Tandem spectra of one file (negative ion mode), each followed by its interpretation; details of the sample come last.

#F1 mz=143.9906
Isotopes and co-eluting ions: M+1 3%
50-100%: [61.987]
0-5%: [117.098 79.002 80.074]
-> Reads as inorganic or metal-containing ion. Confidence 0.65. Eluted at 2.9 min. Collision energy 30.

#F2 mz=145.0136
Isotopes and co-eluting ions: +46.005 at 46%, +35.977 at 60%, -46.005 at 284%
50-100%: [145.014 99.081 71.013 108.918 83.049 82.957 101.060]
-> Ion formula probably C5H5O5-. This scan alone may not settle the call. Eluted at 2.9 min. Collision energy 30.

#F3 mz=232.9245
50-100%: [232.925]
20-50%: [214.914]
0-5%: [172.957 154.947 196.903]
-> Reads as inorganic or metal-containing ion. Confidence 0.80. Eluted at 2.9 min. Collision energy 30.

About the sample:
Organism or sample type: Mus musculus
Acquired on: Thermo Q Exactive HF-X Orbitrap
Study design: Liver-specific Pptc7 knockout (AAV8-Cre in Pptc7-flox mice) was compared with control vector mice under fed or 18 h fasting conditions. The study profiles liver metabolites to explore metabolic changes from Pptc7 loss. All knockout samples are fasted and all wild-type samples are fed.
Run details: method: HILIC negative mode; extract: acetonitrile/methanol/water 4/4/2; genotype: hepatic Pptc7 knockout; treatment: fasting 18 h; material: Liver
Study: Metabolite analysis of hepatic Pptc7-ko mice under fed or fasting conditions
